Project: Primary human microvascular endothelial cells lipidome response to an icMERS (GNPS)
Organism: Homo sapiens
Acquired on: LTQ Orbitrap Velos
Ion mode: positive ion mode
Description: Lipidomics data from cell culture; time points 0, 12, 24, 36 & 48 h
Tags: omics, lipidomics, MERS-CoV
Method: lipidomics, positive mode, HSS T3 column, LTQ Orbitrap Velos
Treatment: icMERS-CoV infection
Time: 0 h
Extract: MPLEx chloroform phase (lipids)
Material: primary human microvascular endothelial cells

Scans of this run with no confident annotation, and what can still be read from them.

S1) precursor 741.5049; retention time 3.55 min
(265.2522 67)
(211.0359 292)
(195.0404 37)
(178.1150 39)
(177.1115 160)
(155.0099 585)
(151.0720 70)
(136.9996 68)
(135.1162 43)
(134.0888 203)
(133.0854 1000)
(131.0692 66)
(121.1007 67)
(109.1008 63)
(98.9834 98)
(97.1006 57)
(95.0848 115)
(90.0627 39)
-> By mass alone: 133.0854 C6H13O3+, 121.1007 C9H13+, 109.1008 C8H13+, 97.1006 C7H13+, 95.0848 C7H11+. Often a marker: 133.0854 (polyethylene glycol unit); isomers are possible. Formula: undetermined. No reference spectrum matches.

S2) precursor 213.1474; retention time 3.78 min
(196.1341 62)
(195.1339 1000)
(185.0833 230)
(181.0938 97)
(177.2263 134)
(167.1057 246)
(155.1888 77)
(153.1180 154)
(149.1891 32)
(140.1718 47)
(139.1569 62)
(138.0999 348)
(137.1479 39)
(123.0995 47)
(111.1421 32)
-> Ion formula probably C12H21O3+.

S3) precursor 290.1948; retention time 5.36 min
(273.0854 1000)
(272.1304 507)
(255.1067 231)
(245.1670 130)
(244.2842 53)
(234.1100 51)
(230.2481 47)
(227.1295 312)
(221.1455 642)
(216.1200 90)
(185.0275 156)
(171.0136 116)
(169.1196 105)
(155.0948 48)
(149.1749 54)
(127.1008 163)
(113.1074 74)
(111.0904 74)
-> By mass alone: 113.1074 C6H13N2+, 111.0904 C6H11N2+. Formula: undetermined. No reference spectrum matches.

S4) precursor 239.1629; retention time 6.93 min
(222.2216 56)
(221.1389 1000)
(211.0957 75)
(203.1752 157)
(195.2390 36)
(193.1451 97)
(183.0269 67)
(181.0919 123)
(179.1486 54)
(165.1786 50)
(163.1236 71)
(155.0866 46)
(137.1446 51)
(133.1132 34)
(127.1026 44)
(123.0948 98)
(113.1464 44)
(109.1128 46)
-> Ion formula C14H23O3+; adduct and structure open. This scan alone may not settle the call. Much of the strong signal is not assigned to this ion.

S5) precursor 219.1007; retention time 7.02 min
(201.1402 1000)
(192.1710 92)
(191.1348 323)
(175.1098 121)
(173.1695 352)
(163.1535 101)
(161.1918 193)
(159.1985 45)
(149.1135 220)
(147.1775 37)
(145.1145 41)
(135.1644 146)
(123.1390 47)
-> Ion formula C13H15O3+; adduct and structure open. This scan alone may not settle the call. Much of the strong signal is not assigned to this ion.

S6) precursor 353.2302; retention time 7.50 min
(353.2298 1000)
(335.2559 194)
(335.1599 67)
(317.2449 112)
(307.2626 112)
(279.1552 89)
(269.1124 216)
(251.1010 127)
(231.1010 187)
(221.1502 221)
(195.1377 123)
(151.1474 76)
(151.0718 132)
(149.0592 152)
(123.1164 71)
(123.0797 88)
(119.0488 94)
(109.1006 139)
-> Ion formula probably C20H33O5+. The call may need more than this one scan.

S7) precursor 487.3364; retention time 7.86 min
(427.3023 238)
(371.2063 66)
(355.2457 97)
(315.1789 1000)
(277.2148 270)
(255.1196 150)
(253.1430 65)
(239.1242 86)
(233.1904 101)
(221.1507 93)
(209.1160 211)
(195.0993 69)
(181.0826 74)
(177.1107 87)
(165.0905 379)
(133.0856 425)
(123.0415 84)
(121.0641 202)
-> By mass alone: 133.0856 C6H13O3+. Often a marker: 133.0856 (polyethylene glycol unit); isomers are possible. Formula: undetermined. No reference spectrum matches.

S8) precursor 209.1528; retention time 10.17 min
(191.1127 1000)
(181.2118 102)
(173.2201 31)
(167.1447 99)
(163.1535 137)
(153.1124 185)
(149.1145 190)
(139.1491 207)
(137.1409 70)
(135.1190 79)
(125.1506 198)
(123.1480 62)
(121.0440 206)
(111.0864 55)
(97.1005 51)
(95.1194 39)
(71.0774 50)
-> Ion formula probably C13H21O2+. The call may need more than this one scan. Much of the strong signal is not assigned to this ion.

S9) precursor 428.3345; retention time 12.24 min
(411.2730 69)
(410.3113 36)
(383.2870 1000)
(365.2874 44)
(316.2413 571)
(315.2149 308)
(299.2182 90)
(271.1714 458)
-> Ion formula C24H46NO5+; adduct and structure open. This scan alone may not settle the call. Much of the strong signal is not assigned to this ion.

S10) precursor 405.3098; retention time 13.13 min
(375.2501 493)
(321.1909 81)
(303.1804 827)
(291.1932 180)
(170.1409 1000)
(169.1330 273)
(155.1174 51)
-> By mass alone: 169.1330 C9H17N2O+, 155.1174 C8H15N2O+. Formula: undetermined. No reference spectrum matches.

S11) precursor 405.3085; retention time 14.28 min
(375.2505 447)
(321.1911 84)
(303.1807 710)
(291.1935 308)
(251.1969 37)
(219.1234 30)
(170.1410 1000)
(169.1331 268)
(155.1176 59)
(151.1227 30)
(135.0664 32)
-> By mass alone: 169.1331 C9H17N2O+, 155.1176 C8H15N2O+. Formula: undetermined. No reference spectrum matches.

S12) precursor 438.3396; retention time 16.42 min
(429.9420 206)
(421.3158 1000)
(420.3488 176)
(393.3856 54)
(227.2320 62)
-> Formula candidates: C22H48NO7+ 0.45. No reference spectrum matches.

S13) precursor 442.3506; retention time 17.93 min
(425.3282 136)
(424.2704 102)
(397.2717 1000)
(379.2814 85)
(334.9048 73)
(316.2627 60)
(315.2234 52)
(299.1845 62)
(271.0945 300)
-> Ion formula C25H48NO5+; adduct and structure open. This scan alone may not settle the call. Much of the strong signal is not assigned to this ion.

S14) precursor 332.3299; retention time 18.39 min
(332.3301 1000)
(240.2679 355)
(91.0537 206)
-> [M]+ of C23H42N; a weak lead is Benzyl-dimethyl-tetradecylammonium, CCCCCCCCCCCCCC[N+](C)(C)Cc1ccccc1 or something close to it. Estimated probability 0.65.
Structure candidates for C23H42N [M]+, most likely first: Benzyl-dimethyl-tetradecylammonium, CCCCCCCCCCCCCC[N+](C)(C)Cc1ccccc1 65%; not listed 35%
Peak formulas, by exact mass: 332.3301 C23H42N+ precursor; 240.2679 C16H34N+ loss of C7H8; 91.0537 C7H7+

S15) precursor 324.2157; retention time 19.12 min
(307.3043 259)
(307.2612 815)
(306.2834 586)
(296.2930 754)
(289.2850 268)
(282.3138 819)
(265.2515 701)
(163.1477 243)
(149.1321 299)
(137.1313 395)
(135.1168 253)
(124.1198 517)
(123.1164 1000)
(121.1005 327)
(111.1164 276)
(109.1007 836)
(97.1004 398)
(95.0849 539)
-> Ion formula probably C18H30NO4+.

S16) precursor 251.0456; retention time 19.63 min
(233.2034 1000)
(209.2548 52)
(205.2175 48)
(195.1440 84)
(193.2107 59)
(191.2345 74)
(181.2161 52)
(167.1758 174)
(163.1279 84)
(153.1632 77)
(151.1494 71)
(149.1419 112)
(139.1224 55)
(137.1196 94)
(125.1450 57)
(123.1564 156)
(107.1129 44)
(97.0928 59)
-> Formula: undetermined. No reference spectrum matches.

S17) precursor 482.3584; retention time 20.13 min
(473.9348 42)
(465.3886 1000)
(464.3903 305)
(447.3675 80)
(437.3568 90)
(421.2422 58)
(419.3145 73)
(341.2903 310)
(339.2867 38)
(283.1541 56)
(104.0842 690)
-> Ion formula C24H53NO6P+; adduct and structure open. This scan alone may not settle the call.

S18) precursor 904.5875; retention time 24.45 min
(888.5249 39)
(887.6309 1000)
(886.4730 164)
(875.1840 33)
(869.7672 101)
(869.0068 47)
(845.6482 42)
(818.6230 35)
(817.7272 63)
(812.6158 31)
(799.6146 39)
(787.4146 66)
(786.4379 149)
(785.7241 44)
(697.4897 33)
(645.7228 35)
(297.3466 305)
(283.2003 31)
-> Ion formula probably C47H87NO13P+. Much of the strong signal is not assigned to this ion.

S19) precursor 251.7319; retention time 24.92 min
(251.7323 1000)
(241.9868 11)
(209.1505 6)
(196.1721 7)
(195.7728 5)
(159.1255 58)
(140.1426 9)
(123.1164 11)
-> Formula: undetermined. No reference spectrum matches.

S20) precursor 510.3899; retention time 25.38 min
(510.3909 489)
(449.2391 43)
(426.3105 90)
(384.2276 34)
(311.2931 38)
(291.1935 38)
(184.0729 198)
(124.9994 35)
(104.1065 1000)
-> Tentatively the lipid LPC O-18:0 (C26H56NO6P, [M+H]+). Estimated probability 0.66.
Peak formulas, by exact mass: 510.3909 C26H57NO6P+ precursor; 426.3105 C24H45NO3P+ loss of C2H12O3; 184.0729 C5H15NO4P+; 104.1065 C5H14NO+

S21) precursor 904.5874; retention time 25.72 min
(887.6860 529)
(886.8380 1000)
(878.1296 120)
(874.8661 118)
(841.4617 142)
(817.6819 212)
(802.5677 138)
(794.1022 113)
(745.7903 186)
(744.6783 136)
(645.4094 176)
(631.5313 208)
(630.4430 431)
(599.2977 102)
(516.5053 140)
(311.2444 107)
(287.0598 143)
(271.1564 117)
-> Ion formula probably C47H87NO13P+. Much of the strong signal is not assigned to this ion.

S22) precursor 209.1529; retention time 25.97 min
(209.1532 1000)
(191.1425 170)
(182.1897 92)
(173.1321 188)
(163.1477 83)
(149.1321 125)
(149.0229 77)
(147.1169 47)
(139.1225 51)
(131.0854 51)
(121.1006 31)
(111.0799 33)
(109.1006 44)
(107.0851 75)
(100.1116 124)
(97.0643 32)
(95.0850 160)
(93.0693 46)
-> Ion C13H21O2+, likely [M+H]+ of C13H20O2; structure open. Estimated probability 0.75.
Peak formulas, by exact mass: 209.1532 C13H21O2+ precursor; 191.1425 C13H19O+ loss of H2O; 173.1321 C13H17+ loss of 2 H2O; 163.1477 C12H19+ loss of CH2O2; 149.1321 C11H17+ loss of C2H4O2; 147.1169 C11H15+ loss of C2H6O2; 131.0854 C10H11+ loss of C3H10O2; 121.1006 C9H13+ loss of C4H8O2; 111.0799 C7H11O+ loss of C6H10O; 109.1006 C8H13+; 107.0851 C8H11+; 97.0643 C6H9O+; 95.0850 C7H11+; 93.0693 C7H9+

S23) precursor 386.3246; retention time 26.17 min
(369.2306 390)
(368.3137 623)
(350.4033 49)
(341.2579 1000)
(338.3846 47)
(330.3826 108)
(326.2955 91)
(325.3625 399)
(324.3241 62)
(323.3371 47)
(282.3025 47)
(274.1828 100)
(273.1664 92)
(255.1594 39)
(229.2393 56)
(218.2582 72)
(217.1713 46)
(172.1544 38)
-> Ion formula probably C22H44NO4+.

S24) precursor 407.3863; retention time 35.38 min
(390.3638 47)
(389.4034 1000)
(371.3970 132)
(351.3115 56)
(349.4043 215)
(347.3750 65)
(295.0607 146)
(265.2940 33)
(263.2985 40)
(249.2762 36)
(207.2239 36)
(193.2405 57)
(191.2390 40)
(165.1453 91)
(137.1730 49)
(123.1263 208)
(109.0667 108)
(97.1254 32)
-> Ion formula C27H51O2+; adduct and structure open. This scan alone may not settle the call. Much of the strong signal is not assigned to this ion.

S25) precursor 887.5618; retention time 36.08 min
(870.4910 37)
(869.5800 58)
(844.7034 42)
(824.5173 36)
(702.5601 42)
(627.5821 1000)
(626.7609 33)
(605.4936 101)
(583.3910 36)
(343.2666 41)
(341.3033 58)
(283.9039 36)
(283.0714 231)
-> Ion C45H85NaO13P+, likely [M+Na]+ of C45H85O13P; structure open. This scan alone may not settle the call. Estimated probability 0.93.
Peak formulas, by exact mass: 605.4936 C34H69O8+; 341.3033 C21H41O3+
